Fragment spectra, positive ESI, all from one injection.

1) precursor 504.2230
major [over 40%]: 294.0970 [C14H16NO6+] / 504.2227 [precursor]
moderate [10 to 40%]: 137.0596 / 250.1072 [C13H16NO4+] / 308.1120 [C15H18NO6+]
minor [up to 10%]: 145.0494 / 236.0921 [C12H14NO4+] / 276.0866 [C14H14NO5+] / 350.1596 / 430.1482
Annotation: Tentative composition C26H34NO9+. Another ion of the same compound would help confirm this. RT = 332 s

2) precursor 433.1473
major [over 40%]: 401.1205 [C19H22NaO8+ loss of CH4O] / 433.1466 [precursor]
moderate [10 to 40%]: 369.0945 / 373.1255 [C18H22NaO7+ loss of C2H4O2]
minor [up to 10%]: 265.0674 / 341.0989 [C17H18NaO6+ loss of C3H8O3]
Annotation: [M+Na]+ of C20H26O9; best candidate, uncertain: COC(=O)C1=COC(C)C(C(O)OC)C1CC(=O)OCCc1ccc(O)c(O)c1. Likely class: Phenols. RT = 333 s.
Structure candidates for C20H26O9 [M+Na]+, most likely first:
  COC(=O)C1=COC(C)C(C(O)OC)C1CC(=O)OCCc1ccc(O)c(O)c1 0.65
  COC(=O)C1C(OC)OC(OC)C2C(C)(O)C(OC(=O)c3ccccc3)CC12O 0.07
  something else 0.28

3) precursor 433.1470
major [over 40%]: 401.1205 [C19H22NaO8+ loss of CH4O] / 433.1465 [precursor]
moderate [10 to 40%]: 369.0945 / 373.1253 [C18H22NaO7+ loss of C2H4O2]
minor [up to 10%]: 236.0928 / 237.0733 / 237.0953 / 265.0690 / 341.1001 [C17H18NaO6+ loss of C3H8O3]
Annotation: [M+Na]+ of C20H26O9; best candidate, uncertain: COC(=O)C1=COC(C)C(C(O)OC)C1CC(=O)OCCc1ccc(O)c(O)c1. Likely class: Phenols. RT = 334 s.
Structure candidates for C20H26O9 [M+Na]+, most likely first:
  COC(=O)C1=COC(C)C(C(O)OC)C1CC(=O)OCCc1ccc(O)c(O)c1 0.65
  COC(=O)C1C(OC)OC(OC)C2C(C)(O)C(OC(=O)c3ccccc3)CC12O 0.07
  something else 0.28

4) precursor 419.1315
major [over 40%]: 419.1310 [precursor]
moderate [10 to 40%]: 373.1255 [C18H22NaO7+ loss of CH2O2] / 401.1205 [C19H22NaO8+ loss of H2O]
minor [up to 10%]: 121.0649 / 137.0596 / 237.0731 [C10H14NaO5+] / 265.0680 [C11H14NaO6+] / 341.0994 [C17H18NaO6+ loss of C2H6O3] / 369.0947
Annotation: Ion C19H24NaO9+, likely [M+Na]+ of C19H24O9; structure open. RT = 334 s.
Structure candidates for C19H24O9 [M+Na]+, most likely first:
  CC=C(C=O)C(CC(=O)OCCc1ccc(O)c(O)c1)C(C(=O)OC)C(O)O 0.45
  something else 0.55

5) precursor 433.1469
major [over 40%]: 401.1204 [C19H22NaO8+ loss of CH4O] / 433.1470 [precursor]
moderate [10 to 40%]: 236.0916 / 237.0949 / 369.0940 / 373.1258 [C18H22NaO7+ loss of C2H4O2]
minor [up to 10%]: 137.0593 / 271.0597 / 279.0837 [C12H16NaO6+] / 359.1315
Annotation: [M+Na]+ of C20H26O9; best candidate, uncertain: COC(=O)C1=COC(C)C(C(O)OC)C1CC(=O)OCCc1ccc(O)c(O)c1. Likely class: Phenols. RT = 335 s.
Structure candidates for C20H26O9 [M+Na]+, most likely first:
  COC(=O)C1=COC(C)C(C(O)OC)C1CC(=O)OCCc1ccc(O)c(O)c1 0.63
  COC(=O)C1C(OC)OC(OC)C2C(C)(O)C(OC(=O)c3ccccc3)CC12O 0.07
  something else 0.30

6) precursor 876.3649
major [over 40%]: 696.2838 / 876.3621 [precursor]
moderate [10 to 40%]: 542.2219 / 679.2864 [C36H43N2O11+] / 680.2894 / 695.2799 [C36H43N2O12+]
minor [up to 10%]: 264.1232 [C14H18NO4+] / 500.2090 / 541.2172 [C28H33N2O9+] / 610.2456
Annotation: Tentative composition C44H54N5O14+. Another ion of the same compound would help confirm this. RT = 335 s

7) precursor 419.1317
major [over 40%]: 419.1311 [precursor]
moderate [10 to 40%]: 373.1255 [C18H22NaO7+ loss of CH2O2] / 401.1205 [C19H22NaO8+ loss of H2O]
minor [up to 10%]: 137.0597 / 237.0731 [C10H14NaO5+] / 265.0680 [C11H14NaO6+] / 341.0985 [C17H18NaO6+ loss of C2H6O3] / 369.0940
Annotation: Ion C19H24NaO9+, likely [M+Na]+ of C19H24O9; structure open. RT = 336 s.
Structure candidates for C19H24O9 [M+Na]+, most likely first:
  CC=C(C=O)C(CC(=O)OCCc1ccc(O)c(O)c1)C(C(=O)OC)C(O)O 0.45
  something else 0.55

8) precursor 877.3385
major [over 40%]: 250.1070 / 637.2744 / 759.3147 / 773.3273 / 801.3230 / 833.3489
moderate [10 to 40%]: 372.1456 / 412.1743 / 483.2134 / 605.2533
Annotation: Neutral losses: CO2 to 833.3489. RT = 336 s

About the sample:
Species: Olea europaea
Acquired on: Orbitrap Fusion
Material: leaf
Setting: botanical garden, adult live plants
Project: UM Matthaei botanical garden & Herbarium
Tags: Plant peptides
Accession: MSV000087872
